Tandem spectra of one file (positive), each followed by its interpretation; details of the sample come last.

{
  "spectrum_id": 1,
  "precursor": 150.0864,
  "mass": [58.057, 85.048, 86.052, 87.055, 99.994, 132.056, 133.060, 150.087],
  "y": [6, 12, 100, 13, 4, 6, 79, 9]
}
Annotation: Losses from the precursor: NH3 to 133.060. tR 11.2 min. Collision energy 40.

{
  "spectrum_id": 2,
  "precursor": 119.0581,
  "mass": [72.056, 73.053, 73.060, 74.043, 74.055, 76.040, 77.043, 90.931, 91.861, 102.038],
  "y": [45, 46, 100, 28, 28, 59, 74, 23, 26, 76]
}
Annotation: Losses from the precursor: CH2O2 to 73.053. The spectrum may be mixed. tR 11.8 min. Collision energy 40.

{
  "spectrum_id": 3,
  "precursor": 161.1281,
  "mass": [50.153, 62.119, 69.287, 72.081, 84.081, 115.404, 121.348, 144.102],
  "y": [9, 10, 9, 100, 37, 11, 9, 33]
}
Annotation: Composition C7H17N2O2+; not identified further. Class: Carboxylic acids and derivatives. tR 17.7 min. Collision energy 40.
Peak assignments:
144.102 C7H14NO2+ (NH3 lost)
84.081 C5H10N+ (C2H7NO2 lost)
72.081 C4H10N+ (C3H7NO2 lost)

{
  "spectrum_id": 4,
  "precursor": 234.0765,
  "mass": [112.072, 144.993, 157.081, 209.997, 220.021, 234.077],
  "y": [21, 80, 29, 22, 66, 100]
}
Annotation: Ion formula probably C7H17NNaO4S+. This scan alone may not settle the call. tR 12.0 min. Collision energy 40.

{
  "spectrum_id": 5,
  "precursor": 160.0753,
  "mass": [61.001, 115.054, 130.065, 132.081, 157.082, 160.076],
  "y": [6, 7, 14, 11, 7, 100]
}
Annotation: Ion C10H10NO+, likely [M+H]+ of C10H9NO; structure open. tR 3.8 min. Collision energy 40.
Chance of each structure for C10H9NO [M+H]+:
quinolin-4-ylmethanol, OCc1ccnc2ccccc12 0.31
not listed 0.69
Peak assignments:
160.076 precursor
132.081 C9H10N+ (CO lost)
130.065 C9H8N+ (CH2O lost)
115.054 C9H7+ (CH3NO lost)

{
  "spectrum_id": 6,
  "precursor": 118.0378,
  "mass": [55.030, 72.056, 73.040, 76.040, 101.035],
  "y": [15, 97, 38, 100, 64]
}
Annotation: Unassigned. The spectrum may be mixed. tR 11.8 min. Collision energy 40.

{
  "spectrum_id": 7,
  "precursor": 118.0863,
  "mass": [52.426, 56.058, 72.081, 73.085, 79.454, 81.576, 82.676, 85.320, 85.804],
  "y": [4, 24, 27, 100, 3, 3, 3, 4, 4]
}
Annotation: Composition C5H12NO2+; not identified further. Much of the strong signal is not assigned to this ion. tR 8.7 min. Collision energy 40.

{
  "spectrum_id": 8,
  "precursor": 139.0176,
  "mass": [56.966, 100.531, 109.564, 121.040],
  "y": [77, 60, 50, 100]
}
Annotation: Probably not a sample metabolite as such: calcium adduct ion, CaC4H7N2O+. tR 27.0 min. Collision energy 40.

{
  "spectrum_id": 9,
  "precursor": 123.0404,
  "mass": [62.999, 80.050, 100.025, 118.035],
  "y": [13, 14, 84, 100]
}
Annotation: Probably not a sample metabolite as such: magnesium adduct ion, MgC4H7N2O+. tR 26.2 min. Collision energy 40.

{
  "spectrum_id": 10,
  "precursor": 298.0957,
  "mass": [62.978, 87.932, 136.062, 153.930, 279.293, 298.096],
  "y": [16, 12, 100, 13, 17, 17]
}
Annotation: Ion formula probably C11H16N5O3S+. tR 4.1 min. Collision energy 40.
Chance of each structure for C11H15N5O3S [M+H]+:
5'-methylthioadenosine, CSCC1OC(n2cnc3c(N)ncnc32)C(O)C1O 0.27
not listed 0.73
Peak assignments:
298.096 precursor
136.062 C5H6N5+

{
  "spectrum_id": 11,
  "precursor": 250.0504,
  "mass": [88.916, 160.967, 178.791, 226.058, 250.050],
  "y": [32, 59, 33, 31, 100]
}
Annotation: Reads as inorganic or metal-containing ion. tR 25.5 min. Collision energy 40.

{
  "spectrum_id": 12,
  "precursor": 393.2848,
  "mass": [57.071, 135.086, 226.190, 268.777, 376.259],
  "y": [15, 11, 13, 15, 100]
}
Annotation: Candidate ion formulas, none certain: C21H37N4O3+ (41% of fragment height). If right, neutral C21H36N4O3, [M+H]+. Under C21H37N4O3+: assigned ions: 376.259 C21H34N3O3+, 57.071 C4H9+. Losses from the precursor: NH3 to 376.259. tR 2.7 min. Collision energy 40.

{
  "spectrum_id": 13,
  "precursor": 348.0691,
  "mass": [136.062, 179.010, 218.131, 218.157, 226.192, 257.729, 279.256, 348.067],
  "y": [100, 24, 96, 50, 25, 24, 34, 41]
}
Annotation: Ion formula probably C10H15N5O7P+. Much of the strong signal is not assigned to this ion. tR 10.5 min. Collision energy 40.

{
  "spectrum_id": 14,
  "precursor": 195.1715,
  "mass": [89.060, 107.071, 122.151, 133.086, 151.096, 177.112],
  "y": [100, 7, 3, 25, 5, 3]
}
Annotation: Unknown. The spectrum may be mixed. tR 3.6 min. Collision energy 40.

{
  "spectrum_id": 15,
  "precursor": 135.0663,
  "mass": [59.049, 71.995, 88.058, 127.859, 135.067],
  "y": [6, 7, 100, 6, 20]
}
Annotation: Ion formula probably C6H7N4+. Much of the strong signal is not assigned to this ion. tR 7.3 min. Collision energy 40.

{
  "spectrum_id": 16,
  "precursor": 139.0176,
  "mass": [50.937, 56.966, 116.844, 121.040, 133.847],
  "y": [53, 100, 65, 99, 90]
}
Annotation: Reads as inorganic or metal-containing ion. tR 13.4 min. Collision energy 40.

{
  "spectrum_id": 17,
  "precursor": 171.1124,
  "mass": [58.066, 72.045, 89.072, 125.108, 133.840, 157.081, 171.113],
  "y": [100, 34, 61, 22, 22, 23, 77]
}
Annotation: Ion C8H15N2O2+, likely [M+H]+ of C8H14N2O2; structure open. tR 6.5 min. Collision energy 40.
Peak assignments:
171.113 precursor
125.108 C7H13N2+ (CH2O2 lost)
89.072 C3H9N2O+ (C5H6O lost)
72.045 C3H6NO+ (C5H9NO lost)
58.066 C3H8N+

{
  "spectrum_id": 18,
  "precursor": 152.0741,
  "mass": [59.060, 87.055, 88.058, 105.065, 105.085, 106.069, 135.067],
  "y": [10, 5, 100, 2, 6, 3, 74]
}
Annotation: Losses from the precursor: CH2O2 + H2O to 88.058. The spectrum may be mixed. tR 11.4 min. Collision energy 40.

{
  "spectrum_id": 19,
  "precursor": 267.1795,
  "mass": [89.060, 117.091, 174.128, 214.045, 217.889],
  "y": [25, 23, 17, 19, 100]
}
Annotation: Composition C12H27O6+; not identified further. This scan alone may not settle the call. Much of the strong signal is not assigned to this ion. tR 3.1 min. Collision energy 40.

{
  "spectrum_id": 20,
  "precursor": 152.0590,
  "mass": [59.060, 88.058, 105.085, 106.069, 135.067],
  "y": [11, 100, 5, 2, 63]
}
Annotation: No confident match or formula. The spectrum may be mixed. tR 11.1 min. Collision energy 40.

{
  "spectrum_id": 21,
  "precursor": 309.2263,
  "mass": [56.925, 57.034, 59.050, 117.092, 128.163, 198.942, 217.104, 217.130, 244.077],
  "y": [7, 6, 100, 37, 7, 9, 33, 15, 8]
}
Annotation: Tentatively PPG (5), CC(O)COC(C)COC(C)COC(C)COC(C)CO (C15H32O6, [M+H]+). This scan alone may not settle the call. tR 3.0 min. Collision energy 40.
Chance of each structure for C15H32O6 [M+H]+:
PPG (5), CC(O)COC(C)COC(C)COC(C)COC(C)CO 0.66
not listed 0.34
Peak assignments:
117.092 C6H13O2+
59.050 C3H7O+
57.034 C3H5O+

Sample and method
Acquired on: Thermo Q Exactive Orbitrap
Material: DMEM with 10% fetal bovine serum
Run type: medium control
This injection: chromatography: HILIC; SeQuant ZIC-pHILIC 5um polymer, 150x2.1mm; group: VEH
Title: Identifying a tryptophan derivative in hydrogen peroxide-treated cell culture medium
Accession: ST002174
